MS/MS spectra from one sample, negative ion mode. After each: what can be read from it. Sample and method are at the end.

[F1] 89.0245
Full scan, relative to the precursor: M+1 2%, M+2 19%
major at m/z 89.025 [precursor], 43.019 [C2H3O- (loss of CH2O2)].
minor at m/z 66.839, 48.155, 50.768.
Result: Ion formula C3H5O3-; adduct and structure open. A better scan would help confirm this. Elutes at 14.4 min. Collision energy 77.

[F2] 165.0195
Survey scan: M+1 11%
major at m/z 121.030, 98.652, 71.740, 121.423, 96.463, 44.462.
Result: Ion formula C8H5O4-; adduct and structure open. A better scan would help confirm this. Some main peaks are unassigned, so the spectrum may be mixed. Elutes at 14.4 min. Collision energy 77.

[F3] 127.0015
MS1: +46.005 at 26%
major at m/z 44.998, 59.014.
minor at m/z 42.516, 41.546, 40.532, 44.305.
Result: Likely salt cluster ion: C3H4O4Na-. Elutes at 14.4 min. Collision energy 77.

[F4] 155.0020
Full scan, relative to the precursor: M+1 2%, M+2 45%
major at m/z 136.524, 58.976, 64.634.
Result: Best ion formula, uncertain: C3H7O5S-. A better scan would help confirm this. Elutes at 14.5 min. Collision energy 77.

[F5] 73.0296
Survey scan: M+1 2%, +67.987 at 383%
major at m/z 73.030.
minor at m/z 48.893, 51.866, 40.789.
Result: Best ion formula, uncertain: C3H5O2-. A better scan would help confirm this. Elutes at 14.5 min. Collision energy 77.

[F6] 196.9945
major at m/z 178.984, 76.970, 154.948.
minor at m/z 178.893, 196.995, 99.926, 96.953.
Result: Likely inorganic or metal-containing ion. Elutes at 14.4 min. Collision energy 77.

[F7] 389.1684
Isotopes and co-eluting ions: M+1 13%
major at m/z 189.089 [C7H13N2O4-], 128.072 [C6H10NO2-], 113.456, 97.935, 112.460, 112.625.
Result: [M-H]- of C15H26N4O8; probably alanyl-gamma-glutamyl-meso-diaminopimelic acid, CC(N)C(=O)NC(CCC(=O)NC(CCCC(N)C(=O)O)C(=O)O)C(=O)O or a near isomer. A better scan would help confirm this. Elutes at 14.4 min. Collision energy 77.
Candidates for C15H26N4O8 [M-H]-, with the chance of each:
alanyl-gamma-glutamyl-meso-diaminopimelic acid, CC(N)C(=O)NC(CCC(=O)NC(CCCC(N)C(=O)O)C(=O)O)C(=O)O 0.70
CC(N)C(=O)NC(CCC(=O)O)C(=O)NC(CCCC(N)C(=O)O)C(=O)O 0.05
not listed 0.25

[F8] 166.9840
major at m/z 148.974 [C4H5O2S2- (loss of H2O)], 166.985 [precursor], 120.942 [C2HO2S2- (loss of C2H6O)], 129.458.
Result: Ion formula C4H7O3S2-; adduct and structure open. A better scan would help confirm this. Elutes at 14.4 min. Collision energy 77.
Candidates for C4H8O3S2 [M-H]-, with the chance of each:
2,3-bis(sulfanyl)oxolane-2,4-diol, OC1COC(O)(S)C1S 0.06
CSS(=O)(=O)C=CCO (in silico) 0.06
not listed 0.88

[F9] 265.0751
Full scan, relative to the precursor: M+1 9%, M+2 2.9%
major at m/z 59.014 [C2H3O2-], 73.902, 54.289, 68.894, 108.269.
Result: Best ion formula, uncertain: C10H17O6S-. Elutes at 14.4 min. Collision energy 77.

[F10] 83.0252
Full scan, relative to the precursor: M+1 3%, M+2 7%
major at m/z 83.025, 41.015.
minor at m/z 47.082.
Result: Ion formula C3H3N2O-; adduct and structure open. A better scan would help confirm this. Elutes at 14.4 min. Collision energy 77.
Candidates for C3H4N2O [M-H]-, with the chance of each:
1,3-Dihydroimidazol-2-one, O=c1[nH]cc[nH]1 0.26
Cyanoacetamide, N#CCC(N)=O 0.04
4H-1,3-oxazol-5-imine, N=C1CN=CO1 0.04
not listed 0.66

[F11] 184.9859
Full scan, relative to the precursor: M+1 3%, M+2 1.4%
major at m/z 78.959 [O3P-], 96.970 [H2O4P- (loss of C3H4O3)].
minor at m/z 160.332, 87.710, 129.248, 156.653, 81.146, 97.249, 67.044.
Result: [M-H]- of C3H7O7P; a weak lead is 3-phosphoglyceric acid, O=C(O)C(O)COP(=O)(O)O or something close to it. Elutes at 14.4 min. Collision energy 77.
Candidates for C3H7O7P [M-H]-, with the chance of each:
3-phosphoglyceric acid, O=C(O)C(O)COP(=O)(O)O 0.41
2-phosphoglyceric acid, O=C(O)C(CO)OP(=O)(O)O 0.29
(3-hydroperoxy-2-oxopropyl) dihydrogen phosphate, O=C(COO)COP(=O)(O)O 0.05
not listed 0.25

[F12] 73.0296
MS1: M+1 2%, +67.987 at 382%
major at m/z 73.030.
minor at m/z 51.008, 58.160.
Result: Ion formula C3H5O2-; adduct and structure open. A better scan would help confirm this. Elutes at 14.4 min. Collision energy 77.

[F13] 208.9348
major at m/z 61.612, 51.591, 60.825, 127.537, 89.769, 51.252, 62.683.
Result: Best ion formula, uncertain: C2H6ClO5S2-. Another ion of the same compound would help confirm this. Some main peaks are unassigned, so the spectrum may be mixed. Elutes at 14.4 min. Collision energy 77.

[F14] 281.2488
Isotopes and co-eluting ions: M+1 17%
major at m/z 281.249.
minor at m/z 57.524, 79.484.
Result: Ion formula C18H33O2-; adduct and structure open. A better scan would help confirm this. Elutes at 14.4 min. Collision energy 77.

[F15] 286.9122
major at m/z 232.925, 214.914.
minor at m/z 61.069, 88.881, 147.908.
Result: Likely inorganic or metal-containing ion. Elutes at 14.5 min. Collision energy 77.

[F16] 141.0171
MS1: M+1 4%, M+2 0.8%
major at m/z 59.014 [C2H3O2- (loss of C2H3NaO2)].
Result: Best ion formula, uncertain: C4H6NaO4-. Another ion of the same compound would help confirm this. Elutes at 14.5 min. Collision energy 77.

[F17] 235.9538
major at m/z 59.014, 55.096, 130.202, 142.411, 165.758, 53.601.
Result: Likely inorganic or metal-containing ion. A better scan would help confirm this. Elutes at 14.4 min. Collision energy 77.

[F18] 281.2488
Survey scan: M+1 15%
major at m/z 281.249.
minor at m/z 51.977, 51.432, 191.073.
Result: Ion formula C18H33O2-; adduct and structure open. A better scan would help confirm this. Elutes at 14.5 min. Collision energy 77.

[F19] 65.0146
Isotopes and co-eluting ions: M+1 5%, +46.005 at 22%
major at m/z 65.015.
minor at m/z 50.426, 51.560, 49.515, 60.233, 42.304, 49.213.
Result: Best ion formula, uncertain: C3HN2-. A better scan would help confirm this. Elutes at 14.4 min. Collision energy 77.

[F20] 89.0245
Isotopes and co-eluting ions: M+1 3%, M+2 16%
major at m/z 89.025 [precursor], 43.019 [C2H3O- (loss of CH2O2)].
minor at m/z 41.003 [C2HO- (loss of CH4O2)].
Result: Ion formula C3H5O3-; adduct and structure open. Elutes at 14.4 min. Collision energy 77.

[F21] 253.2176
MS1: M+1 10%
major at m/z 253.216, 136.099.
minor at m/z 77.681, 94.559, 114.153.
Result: Ion formula C16H29O2-; adduct and structure open. A better scan would help confirm this. Elutes at 14.4 min. Collision energy 77.

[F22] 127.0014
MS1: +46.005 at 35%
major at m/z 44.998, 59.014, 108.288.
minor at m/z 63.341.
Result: Likely salt cluster ion: C3H4O4Na-. Elutes at 14.5 min. Collision energy 77.

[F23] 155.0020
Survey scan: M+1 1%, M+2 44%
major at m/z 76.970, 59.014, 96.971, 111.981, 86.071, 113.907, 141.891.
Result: Best ion formula, uncertain: C3H7O5S-. Elutes at 14.4 min. Collision energy 77.

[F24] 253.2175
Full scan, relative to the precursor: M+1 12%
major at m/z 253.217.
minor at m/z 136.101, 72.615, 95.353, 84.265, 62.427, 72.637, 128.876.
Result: Ion formula C16H29O2-; adduct and structure open. A better scan would help confirm this. Some main peaks are unassigned, so the spectrum may be mixed. Elutes at 14.5 min. Collision energy 77.

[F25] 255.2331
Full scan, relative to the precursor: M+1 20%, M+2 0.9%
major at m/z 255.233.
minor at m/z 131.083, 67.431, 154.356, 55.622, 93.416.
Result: Ion formula C16H31O2-; adduct and structure open. A better scan would help confirm this. Elutes at 14.4 min. Collision energy 77.

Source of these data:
Organism or sample type: Escherichia coli
Mass spectrometer: Thermo Orbitrap Exploris 240
Preparation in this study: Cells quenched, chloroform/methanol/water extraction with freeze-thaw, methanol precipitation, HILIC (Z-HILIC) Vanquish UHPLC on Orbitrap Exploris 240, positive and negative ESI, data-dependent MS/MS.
Treatment: untreated growth control
Strain: clinical isolate
Time: 2 h
Material: bacterial cell pellet
Study: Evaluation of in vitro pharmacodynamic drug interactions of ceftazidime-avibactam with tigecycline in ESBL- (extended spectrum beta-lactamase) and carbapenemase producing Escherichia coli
